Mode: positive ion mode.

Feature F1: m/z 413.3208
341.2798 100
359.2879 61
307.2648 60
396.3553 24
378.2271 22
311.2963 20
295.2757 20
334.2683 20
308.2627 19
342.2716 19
Losses from the precursor: 3 H2O to 359.2879. RT = 1446 s

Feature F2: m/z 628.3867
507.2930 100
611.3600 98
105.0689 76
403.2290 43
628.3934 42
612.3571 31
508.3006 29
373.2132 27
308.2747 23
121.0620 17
Losses from the precursor: NH3 to 611.3600. RT = 1449 s

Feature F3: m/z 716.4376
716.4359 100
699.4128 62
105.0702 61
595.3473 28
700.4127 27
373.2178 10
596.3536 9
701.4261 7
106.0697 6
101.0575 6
Losses from the precursor: NH3 to 699.4128. Tentative formulas, best first: C40H62NO10+, score 0.46. RT = 1451 s

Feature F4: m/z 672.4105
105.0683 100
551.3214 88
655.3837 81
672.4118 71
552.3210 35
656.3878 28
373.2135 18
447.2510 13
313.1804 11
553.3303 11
Losses from the precursor: NH3 to 655.3837. RT = 1457 s

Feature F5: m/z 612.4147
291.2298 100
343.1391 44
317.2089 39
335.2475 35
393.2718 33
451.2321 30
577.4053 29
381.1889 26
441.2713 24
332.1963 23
Unassigned. RT = 1460 s

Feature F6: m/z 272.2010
115.0526 100 C9H7+ (C9H19NO lost)
254.1909 85 C18H24N+ (H2O lost)
142.0627 76 C10H8N+ (C8H18O lost)
255.1946 27
144.0661 25
122.0953 21 C8H12N+ (C10H14O lost)
111.0744 17
160.0671 16
132.0730 15
117.0539 15
C18H26NO+; most likely C18H25NO as [M+H]+. No structure assigned. Estimated probability 0.71. RT = 1461 s

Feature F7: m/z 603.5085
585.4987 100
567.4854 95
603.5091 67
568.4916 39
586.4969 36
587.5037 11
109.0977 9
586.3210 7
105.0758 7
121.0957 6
Losses from the precursor: H2O to 585.4987, 2 H2O to 567.4854. RT = 1466 s

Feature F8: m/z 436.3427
401.3043 100 C26H41O3+ (H2O + NH3 lost)
341.2832 60 C24H37O+ (C2H9NO3 lost)
383.2955 53 C26H39O2+ (2 H2O + NH3 lost)
323.2744 47 C24H35+ (C2H11NO4 lost)
342.2943 20
419.3264 16
324.2866 16 C20H38NO2+ (C6H8O2 lost)
109.0985 13
107.0887 12
402.3022 12 C25H40NO3+ (CH6O lost)
Ion formula probably C26H46NO4+. Estimated probability 0.78. RT = 1471 s

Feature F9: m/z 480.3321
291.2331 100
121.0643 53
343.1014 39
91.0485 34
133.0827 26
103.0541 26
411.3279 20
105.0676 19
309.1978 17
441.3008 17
Fragments with one fitting formula: 103.0541 C8H7+. RT = 1491 s

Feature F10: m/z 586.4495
569.4253 100 C29H61O10+ (NH3 lost)
586.4489 57 C29H64NO10+ (precursor)
570.4284 30
415.2509 24 C18H39O10+ (C11H25N lost)
573.3959 22
287.2586 20 C17H35O3+
584.5010 12
133.0850 8 C6H13O3+
291.2303 6 C19H31O2+
447.2648 6
C29H64NO10+; most likely C29H60O10 as [M+NH4]+. No structure assigned. Class: Organooxygen compounds. Estimated probability 0.81. RT = 1510 s.
Candidates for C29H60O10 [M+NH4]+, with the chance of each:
- 0.49 CCCCCCCCCCCOCCOCCOCCOCCOCCOCCOCCOCCOCCO
- 0.51 not listed

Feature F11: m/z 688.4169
688.4126 100 C33H64NNaO10P+ (precursor)
629.3427 18 C30H55NaO10P+ (C3H9N lost)
630.3383 5 C29H54NNaO10P+ (C4H10 lost)
505.3514 3
631.3513 3 C30H57NaO10P+ (C3H7N lost)
671.4871 2
506.3509 1
125.0991 1
103.0401 1 C4H7O3+
686.4443 1
Tentatively the lipid PC 25:1;O2 (C33H64NO10P, [M+Na]+). Estimated probability 0.60. RT = 1512 s

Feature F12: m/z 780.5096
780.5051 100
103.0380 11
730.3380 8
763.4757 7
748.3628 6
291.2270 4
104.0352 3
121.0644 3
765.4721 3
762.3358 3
Losses from the precursor: NH3 to 763.4757. Fragments with one fitting formula: 103.0380 C4H7O3+. RT = 1513 s

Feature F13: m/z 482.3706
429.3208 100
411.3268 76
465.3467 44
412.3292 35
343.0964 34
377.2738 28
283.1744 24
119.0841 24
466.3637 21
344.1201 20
Tentative formulas, best first: C30H48N3O2+, score 0.30. RT = 1524 s

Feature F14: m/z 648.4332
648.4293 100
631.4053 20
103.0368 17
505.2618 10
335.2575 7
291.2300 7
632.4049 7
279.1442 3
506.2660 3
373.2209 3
Losses from the precursor: NH3 to 631.4053. Fragments with one fitting formula: 103.0368 C4H7O3+. Tentative formulas, best first: C39H58N3O5+, score 0.14. RT = 1527 s

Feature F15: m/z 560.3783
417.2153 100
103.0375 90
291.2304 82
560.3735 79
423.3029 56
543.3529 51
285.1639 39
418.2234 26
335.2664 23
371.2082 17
Losses from the precursor: NH3 to 543.3529. Fragments with one fitting formula: 103.0375 C4H7O3+. RT = 1538 s

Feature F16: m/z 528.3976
510.3905 100 C28H52N3O5+ (H2O lost)
384.3107 91 C22H42NO4+ (C6H12N2O2 lost)
459.3266 76
511.3809 73
105.0691 50 C8H9+
500.4065 50 C27H54N3O5+ (CO lost)
528.4021 43 C28H54N3O6+ (precursor)
401.3352 33
385.3165 32
493.3622 26 C28H49N2O5+ (H2O + NH3 lost)
C28H54N3O6+; most likely C28H53N3O6 as [M+H]+. No structure assigned. Estimated probability 0.73. RT = 1538 s

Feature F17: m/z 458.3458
315.1792 100 C16H27O6+ (C9H21N lost)
441.3190 30 C25H45O6+ (NH3 lost)
316.1818 23
291.2266 15
442.3337 10
277.2180 10
91.0504 7
103.0519 7
133.0835 7
311.1846 6
C25H48NO6+; most likely C25H44O6 as [M+NH4]+. No structure assigned. Estimated probability 0.87. RT = 1539 s.
Candidates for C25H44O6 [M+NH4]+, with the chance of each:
- 0.26 CCCCCCC(C)(C)c1ccc(OCCOCCOCCOCCOCCO)cc1
- 0.11 CCCCCCCCCc1ccc(OCCOCCOCCOCCOCCO)cc1
- 0.04 CCCCCC(C)(CC)c1ccc(OCCOCCOCCOCCOCCO)cc1
- 0.59 not listed

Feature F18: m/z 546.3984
529.3732 100 C29H53O8+ (NH3 lost)
403.2305 57 C20H35O8+ (C9H21N lost)
291.2313 39 C19H31O2+
530.3746 27
546.3990 27 C29H56NO8+ (precursor)
335.2584 19
133.0838 13
404.2369 13
121.0634 11 C8H9O+
292.2325 9
C29H56NO8+; most likely C29H52O8 as [M+NH4]+. No structure assigned. Estimated probability 0.89. RT = 1543 s.
Candidates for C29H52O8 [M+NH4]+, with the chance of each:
- 0.08 CCCCCCC(C)(C)c1ccc(OCCOCCOCCOCCOCCOCCOCCO)cc1
- 0.05 CCCCCCCCCc1ccc(OCCOCCOCCOCCOCCOCCOCCO)cc1
- 0.87 not listed

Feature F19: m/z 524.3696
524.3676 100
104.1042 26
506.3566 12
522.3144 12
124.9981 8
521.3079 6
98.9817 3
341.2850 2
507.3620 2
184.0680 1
Composition C26H55NO7P+; not identified further. RT = 1546 s

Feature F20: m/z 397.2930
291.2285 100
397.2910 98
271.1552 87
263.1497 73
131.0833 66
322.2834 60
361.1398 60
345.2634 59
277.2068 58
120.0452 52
Ion formula probably C23H41O5+. This ion alone may not settle the call. RT = 1553 s

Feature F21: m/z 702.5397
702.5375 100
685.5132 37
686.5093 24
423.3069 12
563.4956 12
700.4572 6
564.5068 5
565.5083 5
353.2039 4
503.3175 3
Losses from the precursor: NH3 to 685.5132. Tentative formulas, best first: C41H72N3O6+, score 0.47. RT = 1574 s

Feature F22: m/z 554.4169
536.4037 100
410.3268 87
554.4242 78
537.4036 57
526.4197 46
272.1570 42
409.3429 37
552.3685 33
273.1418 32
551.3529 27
Losses from the precursor: H2O to 536.4037, CO to 526.4197. RT = 1578 s

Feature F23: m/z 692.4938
692.4858 100 C36H70NO11+ (precursor)
675.4648 24 C36H67O11+ (NH3 lost)
676.4694 15
535.3136 5 C26H47O11+ (C10H23N lost)
305.2517 5
690.5250 3
261.2229 3
121.0607 3
551.4966 3 C35H67O4+ (CH3NO7 lost)
133.0796 3
Ion formula probably C36H70NO11+. Estimated probability 0.79. RT = 1580 s

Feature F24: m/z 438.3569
385.3102 100 C26H41O2+ (2 H2O + NH3 lost)
386.3132 24
325.2875 23 C24H37+ (C2H11NO4 lost)
326.2874 9
107.0835 7 C8H11+
105.0726 6
387.3094 5
324.0876 4
303.2273 4
91.0502 3
C26H48NO4+; most likely C26H44O4 as [M+NH4]+. No structure assigned. Estimated probability 0.89. RT = 1587 s

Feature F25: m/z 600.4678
415.2546 100 C18H39O10+ (C12H27N lost)
600.4674 25 C30H66NO10+ (precursor)
416.2540 16
587.4145 14
371.2288 8 C16H35O9+
447.2624 4
133.0895 4
417.2584 4
327.2054 3
301.1379 3
[M+NH4]+ of C30H62O10; a weak lead is Polidocanol, CCCCCCCCCCCCOCCOCCOCCOCCOCCOCCOCCOCCOCCO or something close to it. Class: Organooxygen compounds. Estimated probability 0.59. RT = 1589 s.
Candidates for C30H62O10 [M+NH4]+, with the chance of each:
- 0.29 Polidocanol, CCCCCCCCCCCCOCCOCCOCCOCCOCCOCCOCCOCCOCCO
- 0.06 CCCCCCCCCCC(C)OCCOCCOCCOCCOCCOCCOCCOCCOCCO (in silico)
- 0.65 not listed

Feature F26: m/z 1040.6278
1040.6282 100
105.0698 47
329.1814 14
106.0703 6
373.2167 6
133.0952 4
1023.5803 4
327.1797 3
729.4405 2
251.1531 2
Fragments with one fitting formula: 133.0952 C5H13N2O2+, 105.0698 C8H9+. RT = 1592 s

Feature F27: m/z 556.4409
371.2265 100 C16H35O9+ (C12H27N lost)
556.4401 16 C28H62NO9+ (precursor)
372.2303 16
327.2020 6 C14H31O8+
539.4098 5 C28H59O9+ (NH3 lost)
543.3839 5
283.1785 4
133.0838 3
[M+NH4]+ of C28H58O9; a weak lead is Octaethylene glycol monododecyl ether, CCCCCCCCCCCCOCCOCCOCCOCCOCCOCCOCCOCCO or something close to it. Estimated probability 0.67. RT = 1596 s.
Candidates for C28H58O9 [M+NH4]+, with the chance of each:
- 0.67 Octaethylene glycol monododecyl ether, CCCCCCCCCCCCOCCOCCOCCOCCOCCOCCOCCOCCO
- 0.33 not listed

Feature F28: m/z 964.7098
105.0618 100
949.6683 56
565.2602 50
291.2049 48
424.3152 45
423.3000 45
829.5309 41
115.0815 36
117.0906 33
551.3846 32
Unassigned. RT = 1602 s

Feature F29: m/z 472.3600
315.1790 100 C16H27O6+ (C10H23N lost)
455.3349 36 C26H47O6+ (NH3 lost)
452.4436 36
305.2450 20
316.1824 17
291.2294 17
453.4477 16
121.0636 14 C8H9O+
456.3519 11
329.1938 8 C17H29O6+ (C9H21N lost)
Ion formula probably C26H50NO6+. This scan alone may not settle the call. Estimated probability 0.73. RT = 1607 s

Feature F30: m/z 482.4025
465.3759 100 C25H53O7+ (NH3 lost)
283.1736 77 C12H27O7+ (C13H29N lost)
466.3874 27
117.0872 9
385.3030 6
421.3511 6 C23H49O6+ (C2H7NO lost)
284.1683 5 C11H26NO7+ (C14H30 lost)
315.2746 5
480.3145 5
133.0844 5
Ion formula probably C25H56NO7+. The call may need more than this one scan. Estimated probability 0.58. RT = 1607 s.
Candidates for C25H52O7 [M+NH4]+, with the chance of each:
- 0.11 CCCCCCCCCCCCCOCCOCCOCCOCCOCCOCCO
- 0.04 CCCCCCCCCCCC(C)OCCOCCOCCOCCOCCOCCO (in silico)
- 0.85 not listed

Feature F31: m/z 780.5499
780.5447 100 C40H78NO13+ (precursor)
763.5204 18 C40H75O13+ (NH3 lost)
764.5281 12
261.2168 5
443.3112 5
765.5082 5
305.2494 5
121.0602 3
349.2900 2
361.2323 2 C22H33O4+
C40H78NO13+; most likely C40H74O13 as [M+NH4]+. No structure assigned. This scan alone may not settle the call. Estimated probability 0.75. RT = 1608 s.
Candidates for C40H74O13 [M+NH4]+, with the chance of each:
- 0.10 CCCCCCCCCCc1ccc(OCCOCCOCCOCCOCCOCCOCCOCCOCCOCCOCCOCCO)cc1 (in silico)
- 0.03 CCCCCCCCCc1cc(C)ccc1OCCOCCOCCOCCOCCOCCOCCOCCOCCOCCOCCOCCO
- 0.87 not listed

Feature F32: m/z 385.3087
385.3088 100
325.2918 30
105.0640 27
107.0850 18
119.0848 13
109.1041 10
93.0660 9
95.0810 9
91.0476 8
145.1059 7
Ion formula probably C26H41O2+. This ion alone may not settle the call. RT = 1611 s

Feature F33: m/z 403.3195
385.3099 100 C26H41O2+ (H2O lost)
325.2901 40 C24H37+ (C2H6O3 lost)
109.1003 28 C8H13+
107.0797 17
386.3114 16
121.1026 15
326.2910 14
105.0653 12
145.0929 10
295.2232 9 C18H31O3+ (C8H12 lost)
Ion formula probably C26H43O3+. Estimated probability 0.84. RT = 1614 s

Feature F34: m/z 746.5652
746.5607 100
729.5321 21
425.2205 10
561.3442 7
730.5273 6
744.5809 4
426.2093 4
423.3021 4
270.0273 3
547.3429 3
Losses from the precursor: NH3 to 729.5321. RT = 1628 s

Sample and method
Organism or sample type: Bacillus tequilensis
Acquired on: micrOTOF-Q II
Preparation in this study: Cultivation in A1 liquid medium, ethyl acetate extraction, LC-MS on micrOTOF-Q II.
This injection: method: micrOTOF-Q II; strain: BRB-191; extract: ethyl acetate; material: bacterial culture extract; medium: A1 liquid medium
Data set: Marine Bacteria from Sao / Brazil
